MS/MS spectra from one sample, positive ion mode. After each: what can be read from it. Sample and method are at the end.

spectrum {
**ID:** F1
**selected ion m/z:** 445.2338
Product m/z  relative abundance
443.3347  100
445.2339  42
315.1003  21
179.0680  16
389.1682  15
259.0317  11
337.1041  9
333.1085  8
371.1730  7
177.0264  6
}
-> Best ion formula, uncertain: C20H39NaO7P+. Much of the strong signal is not assigned to this ion. RT = 11.6 min

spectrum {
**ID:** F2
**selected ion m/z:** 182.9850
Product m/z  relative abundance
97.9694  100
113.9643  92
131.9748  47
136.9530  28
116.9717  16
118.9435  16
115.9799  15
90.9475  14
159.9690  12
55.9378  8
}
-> Likely inorganic or metal-containing ion. Confidence 0.80. RT = 12.5 min

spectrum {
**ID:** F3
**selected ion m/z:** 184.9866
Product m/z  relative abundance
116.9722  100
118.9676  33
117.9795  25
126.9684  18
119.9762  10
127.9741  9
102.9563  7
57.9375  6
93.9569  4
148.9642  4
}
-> Likely inorganic or metal-containing ion. Confidence 0.80. RT = 10.3 min

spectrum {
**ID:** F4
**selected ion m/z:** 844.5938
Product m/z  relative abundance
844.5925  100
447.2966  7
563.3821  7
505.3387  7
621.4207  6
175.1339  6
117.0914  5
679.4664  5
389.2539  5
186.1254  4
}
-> Small ions: 117.0914 C6H13O2+. RT = 10.0 min

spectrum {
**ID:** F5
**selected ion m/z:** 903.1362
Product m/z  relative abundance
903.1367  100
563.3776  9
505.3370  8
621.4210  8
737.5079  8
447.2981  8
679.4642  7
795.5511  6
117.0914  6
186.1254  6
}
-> Small ions: 117.0914 C6H13O2+. RT = 10.5 min

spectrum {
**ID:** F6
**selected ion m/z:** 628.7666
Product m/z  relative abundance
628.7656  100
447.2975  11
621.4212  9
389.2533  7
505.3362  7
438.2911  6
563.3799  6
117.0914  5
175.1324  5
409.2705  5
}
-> Small ions: 117.0914 C6H13O2+. RT = 10.7 min

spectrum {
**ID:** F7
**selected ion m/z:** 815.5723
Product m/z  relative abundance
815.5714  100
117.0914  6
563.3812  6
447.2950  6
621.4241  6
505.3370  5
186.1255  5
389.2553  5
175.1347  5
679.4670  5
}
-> Small ions: 117.0914 C6H13O2+. RT = 9.8 min

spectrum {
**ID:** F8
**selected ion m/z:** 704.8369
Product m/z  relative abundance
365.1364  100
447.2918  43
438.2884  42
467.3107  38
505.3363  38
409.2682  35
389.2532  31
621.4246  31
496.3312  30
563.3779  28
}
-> Not annotated. RT = 11.8 min

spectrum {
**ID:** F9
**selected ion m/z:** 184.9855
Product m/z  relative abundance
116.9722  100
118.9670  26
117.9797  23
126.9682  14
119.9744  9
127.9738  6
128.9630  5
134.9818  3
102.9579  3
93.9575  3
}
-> Likely inorganic or metal-containing ion. Confidence 0.80. RT = 11.8 min

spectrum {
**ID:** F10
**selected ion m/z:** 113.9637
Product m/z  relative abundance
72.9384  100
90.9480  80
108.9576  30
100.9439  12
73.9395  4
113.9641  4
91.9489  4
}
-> Likely inorganic or metal-containing ion. Confidence 0.80. RT = 12.4 min

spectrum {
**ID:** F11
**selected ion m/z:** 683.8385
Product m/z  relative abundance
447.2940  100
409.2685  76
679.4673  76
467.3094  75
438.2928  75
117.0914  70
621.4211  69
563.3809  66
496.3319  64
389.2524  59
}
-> Small ions: 117.0914 C6H13O2+. RT = 11.5 min

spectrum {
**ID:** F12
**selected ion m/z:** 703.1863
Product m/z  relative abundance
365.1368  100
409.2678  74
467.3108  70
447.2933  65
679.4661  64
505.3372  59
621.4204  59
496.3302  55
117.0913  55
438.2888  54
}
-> Small ions: 117.0913 C6H13O2+. RT = 11.8 min

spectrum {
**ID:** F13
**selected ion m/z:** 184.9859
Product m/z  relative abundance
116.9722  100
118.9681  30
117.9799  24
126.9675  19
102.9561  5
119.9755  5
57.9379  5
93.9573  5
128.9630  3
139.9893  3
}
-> Likely inorganic or metal-containing ion. Confidence 0.80. RT = 11.2 min

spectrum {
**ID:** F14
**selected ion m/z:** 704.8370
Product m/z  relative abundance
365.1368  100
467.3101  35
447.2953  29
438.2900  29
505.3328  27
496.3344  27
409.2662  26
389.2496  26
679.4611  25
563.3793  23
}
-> No annotation. RT = 11.8 min

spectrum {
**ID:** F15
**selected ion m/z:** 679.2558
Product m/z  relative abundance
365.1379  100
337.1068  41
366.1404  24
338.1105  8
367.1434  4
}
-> Formula candidates: C33H43O15+ 0.50. If right, neutral C33H42O15, [M+H]+. If C33H43O15+: assigned ions: 365.1379 C22H21O5+, 337.1068 C20H17O5+. RT = 10.6 min

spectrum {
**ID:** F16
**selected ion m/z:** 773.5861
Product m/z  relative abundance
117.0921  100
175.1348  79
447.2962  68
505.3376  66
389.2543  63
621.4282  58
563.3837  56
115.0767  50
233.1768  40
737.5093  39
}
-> Not annotated. RT = 9.7 min

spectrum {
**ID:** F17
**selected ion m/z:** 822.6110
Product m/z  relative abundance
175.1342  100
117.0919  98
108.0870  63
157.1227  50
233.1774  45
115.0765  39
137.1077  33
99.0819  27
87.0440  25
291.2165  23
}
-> Small ions: 157.1227 C9H17O2+, 137.1077 C8H13N2+, 87.0440 C4H7O2+. RT = 10.1 min

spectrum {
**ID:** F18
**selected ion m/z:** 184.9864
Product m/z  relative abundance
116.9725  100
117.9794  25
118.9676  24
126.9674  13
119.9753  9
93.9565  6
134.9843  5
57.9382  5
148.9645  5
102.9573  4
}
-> Likely inorganic or metal-containing ion. Confidence 0.80. RT = 10.6 min

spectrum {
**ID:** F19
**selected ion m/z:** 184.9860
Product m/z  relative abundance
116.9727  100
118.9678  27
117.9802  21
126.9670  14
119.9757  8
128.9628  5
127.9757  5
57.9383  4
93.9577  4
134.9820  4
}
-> Likely inorganic or metal-containing ion. Confidence 0.80. RT = 10.6 min

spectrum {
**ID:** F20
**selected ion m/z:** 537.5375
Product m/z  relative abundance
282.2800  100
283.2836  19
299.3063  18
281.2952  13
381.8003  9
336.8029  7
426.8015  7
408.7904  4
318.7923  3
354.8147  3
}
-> Ion formula C34H69N2O2+; adduct and structure open. RT = 11.3 min

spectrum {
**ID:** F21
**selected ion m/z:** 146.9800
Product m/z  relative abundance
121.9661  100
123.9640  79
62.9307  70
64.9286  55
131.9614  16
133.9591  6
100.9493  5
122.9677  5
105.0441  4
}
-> Likely inorganic or metal-containing ion. Confidence 0.80. RT = 12.2 min

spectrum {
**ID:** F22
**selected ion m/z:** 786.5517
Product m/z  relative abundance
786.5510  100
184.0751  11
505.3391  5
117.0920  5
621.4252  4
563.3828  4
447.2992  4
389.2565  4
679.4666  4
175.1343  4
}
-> Unknown. RT = 9.7 min

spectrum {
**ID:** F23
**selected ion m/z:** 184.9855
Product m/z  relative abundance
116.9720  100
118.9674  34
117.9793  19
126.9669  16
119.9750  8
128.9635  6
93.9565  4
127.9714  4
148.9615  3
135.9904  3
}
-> Likely inorganic or metal-containing ion. Confidence 0.80. RT = 11.8 min

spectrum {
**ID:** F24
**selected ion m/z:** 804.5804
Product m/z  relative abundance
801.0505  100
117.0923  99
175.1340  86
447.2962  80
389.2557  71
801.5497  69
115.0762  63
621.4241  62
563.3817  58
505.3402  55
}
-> Unassigned. RT = 9.9 min

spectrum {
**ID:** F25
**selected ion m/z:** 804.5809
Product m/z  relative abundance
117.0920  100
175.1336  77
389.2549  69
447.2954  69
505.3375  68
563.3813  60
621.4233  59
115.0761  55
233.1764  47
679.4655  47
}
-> Not annotated. RT = 9.9 min

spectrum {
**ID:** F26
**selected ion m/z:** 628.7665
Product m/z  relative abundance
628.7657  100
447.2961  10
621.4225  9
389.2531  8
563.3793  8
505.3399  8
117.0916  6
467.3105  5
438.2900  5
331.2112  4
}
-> Small ions: 117.0916 C6H13O2+. RT = 10.8 min

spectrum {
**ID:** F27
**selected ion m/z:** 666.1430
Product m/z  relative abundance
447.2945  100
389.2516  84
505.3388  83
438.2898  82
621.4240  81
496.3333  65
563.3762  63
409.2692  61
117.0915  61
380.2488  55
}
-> Small ions: 117.0915 C6H13O2+. RT = 11.2 min

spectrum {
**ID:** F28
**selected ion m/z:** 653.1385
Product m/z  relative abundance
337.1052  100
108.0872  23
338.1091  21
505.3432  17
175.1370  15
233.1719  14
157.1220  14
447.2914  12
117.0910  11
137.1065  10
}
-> Small ions: 137.1065 C8H13N2+. RT = 11.4 min

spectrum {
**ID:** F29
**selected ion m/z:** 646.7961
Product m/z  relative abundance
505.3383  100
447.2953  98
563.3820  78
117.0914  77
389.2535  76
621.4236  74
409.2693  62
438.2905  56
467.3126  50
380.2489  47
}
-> Small ions: 117.0914 C6H13O2+. RT = 11.0 min

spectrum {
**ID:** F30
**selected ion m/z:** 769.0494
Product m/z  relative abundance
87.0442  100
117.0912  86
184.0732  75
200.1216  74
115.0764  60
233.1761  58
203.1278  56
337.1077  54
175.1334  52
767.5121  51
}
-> Small ions: 117.0912 C6H13O2+, 87.0442 C4H7O2+. RT = 9.8 min

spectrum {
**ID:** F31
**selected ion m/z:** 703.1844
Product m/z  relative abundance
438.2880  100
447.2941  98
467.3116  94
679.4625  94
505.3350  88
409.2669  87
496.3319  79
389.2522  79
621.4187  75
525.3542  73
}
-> No confident match or formula. RT = 11.9 min

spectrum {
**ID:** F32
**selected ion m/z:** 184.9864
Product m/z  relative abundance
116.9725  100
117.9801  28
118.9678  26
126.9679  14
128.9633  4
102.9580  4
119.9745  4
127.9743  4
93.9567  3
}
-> Likely inorganic or metal-containing ion. Confidence 0.80. RT = 10.5 min

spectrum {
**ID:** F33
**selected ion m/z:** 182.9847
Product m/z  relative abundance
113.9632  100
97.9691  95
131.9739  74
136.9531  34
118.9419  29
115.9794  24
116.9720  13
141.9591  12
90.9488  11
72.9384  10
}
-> Likely inorganic or metal-containing ion. Confidence 0.80. RT = 12.4 min

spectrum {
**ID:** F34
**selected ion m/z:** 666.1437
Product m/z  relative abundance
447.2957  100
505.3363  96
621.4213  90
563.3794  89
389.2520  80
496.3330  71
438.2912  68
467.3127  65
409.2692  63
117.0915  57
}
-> Small ions: 117.0915 C6H13O2+. RT = 11.3 min

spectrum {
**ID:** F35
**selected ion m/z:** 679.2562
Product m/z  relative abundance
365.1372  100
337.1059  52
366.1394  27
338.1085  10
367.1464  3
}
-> Formula candidates: C33H43O15+ 0.49. RT = 11.1 min

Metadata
Organism: Homo sapiens
MS platform: maXis
Preparation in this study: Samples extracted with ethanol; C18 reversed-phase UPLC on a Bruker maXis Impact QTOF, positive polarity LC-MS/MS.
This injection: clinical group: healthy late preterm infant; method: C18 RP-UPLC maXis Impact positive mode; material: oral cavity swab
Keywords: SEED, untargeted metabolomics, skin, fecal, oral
